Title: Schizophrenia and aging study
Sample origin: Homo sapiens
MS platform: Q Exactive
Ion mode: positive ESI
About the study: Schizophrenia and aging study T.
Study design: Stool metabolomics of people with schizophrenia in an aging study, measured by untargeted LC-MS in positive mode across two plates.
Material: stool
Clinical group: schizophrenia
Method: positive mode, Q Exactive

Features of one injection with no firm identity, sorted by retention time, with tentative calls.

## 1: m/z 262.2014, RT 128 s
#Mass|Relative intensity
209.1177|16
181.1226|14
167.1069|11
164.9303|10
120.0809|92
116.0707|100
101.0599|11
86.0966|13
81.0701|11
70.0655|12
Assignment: C13H28NO4+; most likely C13H27NO4 as [M+H]+. No structure assigned. Estimated probability 0.86.
Peaks: 70.0655 C4H8N+; 81.0701 C6H9+; 86.0966 C5H12N+; 101.0599 C5H9O2+; 116.0707 C5H10NO2+; 120.0809 C8H10N+; 167.1069 C10H15O2+; 181.1226 C11H17O2+

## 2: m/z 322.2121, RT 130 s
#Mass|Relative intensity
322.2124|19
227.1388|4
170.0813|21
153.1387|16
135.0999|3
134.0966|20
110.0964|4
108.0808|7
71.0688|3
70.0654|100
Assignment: Ion formula probably C17H28N3O3+. Estimated probability 0.51.
Peaks: 70.0654 C4H8N+; 108.0808 C7H10N+; 134.0966 C9H12N+; 153.1387 C9H17N2+; 170.0813 C8H12NO3+; 227.1388 C11H19N2O3+; 322.2124 precursor

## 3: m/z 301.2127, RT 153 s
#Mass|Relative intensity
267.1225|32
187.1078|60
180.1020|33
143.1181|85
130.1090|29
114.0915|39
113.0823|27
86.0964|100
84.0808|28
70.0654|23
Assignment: C15H29N2O4+; most likely C15H28N2O4 as [M+H]+. No structure assigned. Estimated probability 0.82.
Peaks: 70.0654 C4H8N+; 84.0808 C5H10N+; 86.0964 C5H12N+; 114.0915 C6H12NO+; 143.1181 C7H15N2O+; 187.1078 C8H15N2O3+

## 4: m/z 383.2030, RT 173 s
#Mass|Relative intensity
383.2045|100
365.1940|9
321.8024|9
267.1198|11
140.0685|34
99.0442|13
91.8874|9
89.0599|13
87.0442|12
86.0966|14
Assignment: Low-mass fragments fit 99.0442 C5H7O2+, 89.0599 C4H9O2+, 87.0442 C4H7O2+, 86.0966 C5H12N+. Often a marker: 89.0599 (polyethylene glycol unit), 86.0966 (leucine or isoleucine immonium); isomers are possible. No confident formula. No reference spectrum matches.

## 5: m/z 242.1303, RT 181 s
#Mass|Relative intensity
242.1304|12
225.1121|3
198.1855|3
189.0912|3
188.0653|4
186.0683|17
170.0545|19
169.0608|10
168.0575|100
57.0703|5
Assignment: [M+H]+ of C13H20ClNO, probably threo-Dihydrobupropion, CC(NC(C)(C)C)C(O)c1cccc(Cl)c1. Estimated probability 0.78.
Chance of each structure for C13H20ClNO [M+H]+: threo-Dihydrobupropion, CC(NC(C)(C)C)C(O)c1cccc(Cl)c1 (78%); CC(NC(C)(C)C)C(O)c1ccccc1Cl (in silico) (3%); none of these (19%)
Peaks: 57.0703 C4H9+; 168.0575 C9H11ClN+; 186.0683 C9H13ClNO+; 242.1304 precursor

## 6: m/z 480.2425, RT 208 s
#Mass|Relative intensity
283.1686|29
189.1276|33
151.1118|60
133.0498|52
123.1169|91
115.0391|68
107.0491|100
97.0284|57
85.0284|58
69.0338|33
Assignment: Low-mass fragments fit 151.1118 C10H15O+, 133.0498 C5H9O4+, 123.1169 C9H15+, 115.0391 C5H7O3+, 107.0491 C7H7O+, 97.0284 C5H5O2+, 85.0284 C4H5O2+, 69.0338 C4H5O+. No confident formula. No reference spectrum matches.

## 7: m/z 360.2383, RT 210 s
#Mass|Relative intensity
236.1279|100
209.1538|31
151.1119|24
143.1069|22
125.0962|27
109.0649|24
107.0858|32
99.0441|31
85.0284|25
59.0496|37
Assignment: C18H34NO6+; most likely C18H30O6 as [M+NH4]+. No structure assigned. Estimated probability 0.83.
Peaks: 59.0496 C3H7O+; 85.0284 C4H5O2+; 99.0441 C5H7O2+; 107.0858 C8H11+; 109.0649 C7H9O+; 125.0962 C8H13O+; 143.1069 C8H15O2+; 151.1119 C10H15O+; 209.1538 C13H21O2+

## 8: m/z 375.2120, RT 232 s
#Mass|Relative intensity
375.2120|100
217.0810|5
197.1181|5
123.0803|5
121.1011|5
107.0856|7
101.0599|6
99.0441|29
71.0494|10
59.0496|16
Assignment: Low-mass fragments fit 123.0803 C8H11O+, 121.1011 C9H13+, 107.0856 C8H11+, 101.0599 C5H9O2+, 99.0441 C5H7O2+, 71.0494 C4H7O+, 59.0496 C3H7O+. Formula candidates: C17H31N2O7+ 0.08. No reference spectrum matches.

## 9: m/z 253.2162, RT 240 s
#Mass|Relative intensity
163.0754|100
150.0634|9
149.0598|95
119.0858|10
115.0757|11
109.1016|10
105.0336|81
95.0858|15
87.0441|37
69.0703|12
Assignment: Ion formula probably C16H29O2+. Some main peaks are unassigned, so the spectrum may be mixed.

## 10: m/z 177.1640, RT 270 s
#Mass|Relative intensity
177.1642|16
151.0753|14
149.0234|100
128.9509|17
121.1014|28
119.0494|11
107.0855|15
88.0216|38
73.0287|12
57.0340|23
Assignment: Ion formula probably C13H21+. Possibly formed in the source. Some main peaks are unassigned, so the spectrum may be mixed.

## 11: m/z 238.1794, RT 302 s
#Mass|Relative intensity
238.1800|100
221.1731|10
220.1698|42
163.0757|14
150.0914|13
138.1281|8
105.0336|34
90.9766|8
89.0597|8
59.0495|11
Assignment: Ion formula probably C14H24NO2+. Estimated probability 0.58.
Peaks: 59.0495 C3H7O+; 105.0336 C7H5O+; 138.1281 C9H16N+; 150.0914 C9H12NO+; 220.1698 C14H22NO+; 238.1800 precursor

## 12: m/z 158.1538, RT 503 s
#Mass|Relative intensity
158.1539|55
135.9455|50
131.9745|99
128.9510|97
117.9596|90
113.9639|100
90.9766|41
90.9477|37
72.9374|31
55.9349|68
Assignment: C9H20NO+; most likely C9H19NO as [M+H]+. No structure assigned. Some main peaks are unassigned, so the spectrum may be mixed.
